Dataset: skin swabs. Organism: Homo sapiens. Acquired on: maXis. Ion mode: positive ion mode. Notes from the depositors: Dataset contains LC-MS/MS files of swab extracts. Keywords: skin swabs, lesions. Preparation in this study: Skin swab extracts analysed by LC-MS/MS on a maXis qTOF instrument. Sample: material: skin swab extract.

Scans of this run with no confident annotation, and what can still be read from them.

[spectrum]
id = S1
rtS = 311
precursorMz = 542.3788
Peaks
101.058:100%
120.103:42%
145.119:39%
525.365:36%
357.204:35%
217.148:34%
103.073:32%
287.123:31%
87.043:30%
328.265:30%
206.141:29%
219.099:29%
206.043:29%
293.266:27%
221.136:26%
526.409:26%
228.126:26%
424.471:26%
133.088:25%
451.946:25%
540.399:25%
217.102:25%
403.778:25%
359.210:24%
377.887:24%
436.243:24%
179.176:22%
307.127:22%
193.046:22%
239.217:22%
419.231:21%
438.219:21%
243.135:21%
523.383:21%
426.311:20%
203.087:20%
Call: Fragments with one fitting formula: 120.103 C5H14NO2+, 87.043 C4H7O2+.

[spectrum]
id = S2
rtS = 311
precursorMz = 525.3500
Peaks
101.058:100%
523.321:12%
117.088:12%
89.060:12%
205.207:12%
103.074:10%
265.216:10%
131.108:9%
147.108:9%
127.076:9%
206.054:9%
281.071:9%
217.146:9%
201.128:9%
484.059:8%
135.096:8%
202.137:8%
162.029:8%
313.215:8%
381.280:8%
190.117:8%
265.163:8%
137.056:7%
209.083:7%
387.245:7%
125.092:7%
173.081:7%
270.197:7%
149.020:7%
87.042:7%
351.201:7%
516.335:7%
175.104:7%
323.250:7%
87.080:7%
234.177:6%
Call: Fragments with one fitting formula: 89.060 C4H9O2+, 87.042 C4H7O2+.

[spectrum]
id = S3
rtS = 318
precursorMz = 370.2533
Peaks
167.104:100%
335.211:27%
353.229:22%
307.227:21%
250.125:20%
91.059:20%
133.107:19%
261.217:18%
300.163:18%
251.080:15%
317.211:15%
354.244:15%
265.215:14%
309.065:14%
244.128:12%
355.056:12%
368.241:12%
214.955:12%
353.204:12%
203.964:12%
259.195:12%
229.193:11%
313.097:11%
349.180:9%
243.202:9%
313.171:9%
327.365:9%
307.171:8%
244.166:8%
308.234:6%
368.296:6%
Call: Precursor loses NH3 to 353.229. Candidate ion formulas, none certain: C19H36N3O2S+ (score 0.33, explains 51%).

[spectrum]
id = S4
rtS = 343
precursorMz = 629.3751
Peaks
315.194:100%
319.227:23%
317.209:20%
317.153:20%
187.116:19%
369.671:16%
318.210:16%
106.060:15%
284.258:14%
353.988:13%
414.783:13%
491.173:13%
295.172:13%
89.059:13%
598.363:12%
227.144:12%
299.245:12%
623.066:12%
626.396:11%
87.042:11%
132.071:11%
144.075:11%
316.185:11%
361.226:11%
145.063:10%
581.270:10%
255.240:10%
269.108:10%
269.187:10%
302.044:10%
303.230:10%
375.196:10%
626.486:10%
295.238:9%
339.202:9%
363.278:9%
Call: Ion formula probably C40H53O6+. A better scan would help confirm this.
Peak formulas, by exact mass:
- 87.042 C4H7O2+
- 145.063 C10H9O+
- 227.144 C16H19O+
- 269.187 C19H25O+
- 295.172 C20H23O2+
- 295.238 C22H31+
- 303.230 C20H31O2+
- 315.194 C20H27O3+
- 317.153 C22H21O2+
- 317.209 C20H29O3+
- 319.227 C20H31O3+
- 375.196 C25H27O3+

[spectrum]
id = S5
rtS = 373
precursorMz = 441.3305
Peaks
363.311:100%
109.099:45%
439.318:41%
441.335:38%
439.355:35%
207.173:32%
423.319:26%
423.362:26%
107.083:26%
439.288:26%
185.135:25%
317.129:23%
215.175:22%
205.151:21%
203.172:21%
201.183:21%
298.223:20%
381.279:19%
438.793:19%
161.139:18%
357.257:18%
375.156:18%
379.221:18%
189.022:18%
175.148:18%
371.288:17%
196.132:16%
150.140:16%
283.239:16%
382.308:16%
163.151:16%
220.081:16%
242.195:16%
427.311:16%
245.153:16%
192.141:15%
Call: Precursor loses H2O to 423.319. Fragments with one fitting formula: 161.139 C6H17N4O+.

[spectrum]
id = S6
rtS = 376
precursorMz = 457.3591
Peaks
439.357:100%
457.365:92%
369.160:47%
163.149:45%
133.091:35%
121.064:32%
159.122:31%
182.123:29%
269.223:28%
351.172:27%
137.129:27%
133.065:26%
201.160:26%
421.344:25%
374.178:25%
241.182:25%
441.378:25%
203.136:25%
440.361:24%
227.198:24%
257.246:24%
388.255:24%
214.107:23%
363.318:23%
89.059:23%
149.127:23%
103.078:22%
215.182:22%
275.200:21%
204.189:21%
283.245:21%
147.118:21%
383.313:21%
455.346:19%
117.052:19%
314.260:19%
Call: Fragments with one fitting formula: 163.149 C12H19+, 89.059 C4H9O2+. Commonly read as 89.059 (polyethylene glycol unit), though other structures fit.

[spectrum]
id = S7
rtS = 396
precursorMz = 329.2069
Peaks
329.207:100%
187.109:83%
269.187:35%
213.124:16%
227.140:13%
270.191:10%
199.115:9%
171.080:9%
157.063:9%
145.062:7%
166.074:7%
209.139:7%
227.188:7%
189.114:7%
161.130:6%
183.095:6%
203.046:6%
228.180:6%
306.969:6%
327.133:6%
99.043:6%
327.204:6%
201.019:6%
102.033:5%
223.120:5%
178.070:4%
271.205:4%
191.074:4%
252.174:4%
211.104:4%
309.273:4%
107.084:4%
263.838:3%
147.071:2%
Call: Likely formula C21H28O3 ([M+H]+, ion C21H29O3+). A better scan would help confirm this.
Peak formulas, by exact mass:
- 99.043 C5H7O2+
- 107.084 C8H11+
- 157.063 C11H9O+
- 171.080 C12H11O+
- 187.109 C13H15O+
- 227.140 C16H19O+
- 269.187 C19H25O+
- 271.205 C19H27O+
Candidates, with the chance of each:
- 24% methyl 7-oxodehydroabietate, COC(=O)C1(C)CCCC2(C)c3ccc(C(C)C)cc3C(=O)CC12 as [M+H]+
- 7% CCC1(C(=O)O)CCCC2(C)c3ccc(C(C)C)cc3C(=O)CC12 as [M+H]+
- 4% COC(=O)C1(C)CCCC2(C)c3ccc(C(C)C)cc3C(OO)CC12 as [M+H-H2O]+
- 65% something else

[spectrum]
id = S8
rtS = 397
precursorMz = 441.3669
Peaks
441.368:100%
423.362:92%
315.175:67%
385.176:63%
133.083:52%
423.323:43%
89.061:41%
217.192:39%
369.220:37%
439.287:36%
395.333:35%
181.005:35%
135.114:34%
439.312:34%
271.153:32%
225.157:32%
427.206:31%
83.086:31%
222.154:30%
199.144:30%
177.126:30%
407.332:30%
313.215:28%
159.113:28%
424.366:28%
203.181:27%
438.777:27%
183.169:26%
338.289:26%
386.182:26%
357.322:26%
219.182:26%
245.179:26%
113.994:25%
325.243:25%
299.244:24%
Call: Ion formula probably C30H49O2+. A better scan would help confirm this. Some main peaks are unassigned, so the spectrum may be mixed.

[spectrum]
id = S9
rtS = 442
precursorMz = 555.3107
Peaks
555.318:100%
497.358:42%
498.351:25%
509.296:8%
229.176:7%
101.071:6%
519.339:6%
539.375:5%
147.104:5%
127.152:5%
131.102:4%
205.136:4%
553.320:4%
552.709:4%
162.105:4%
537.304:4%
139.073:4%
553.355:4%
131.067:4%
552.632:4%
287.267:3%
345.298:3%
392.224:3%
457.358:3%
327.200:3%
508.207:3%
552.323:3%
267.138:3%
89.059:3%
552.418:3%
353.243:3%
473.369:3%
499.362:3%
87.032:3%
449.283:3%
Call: Fragments with one fitting formula: 101.071 C4H9N2O+, 89.059 C4H9O2+.

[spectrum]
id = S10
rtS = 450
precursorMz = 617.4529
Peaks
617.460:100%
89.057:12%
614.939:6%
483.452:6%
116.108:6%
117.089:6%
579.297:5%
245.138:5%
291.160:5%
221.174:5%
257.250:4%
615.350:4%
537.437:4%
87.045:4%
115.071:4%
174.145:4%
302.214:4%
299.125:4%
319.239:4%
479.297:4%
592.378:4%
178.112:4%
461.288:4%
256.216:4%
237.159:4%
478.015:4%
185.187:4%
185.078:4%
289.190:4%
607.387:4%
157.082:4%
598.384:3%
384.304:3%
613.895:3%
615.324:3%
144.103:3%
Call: Fragments with one fitting formula: 144.103 C7H14NO2+, 87.045 C4H7O2+.

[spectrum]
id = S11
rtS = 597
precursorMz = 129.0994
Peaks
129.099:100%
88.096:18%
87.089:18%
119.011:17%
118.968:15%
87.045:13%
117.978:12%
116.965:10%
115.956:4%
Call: Precursor loses C2H2O to 87.089.
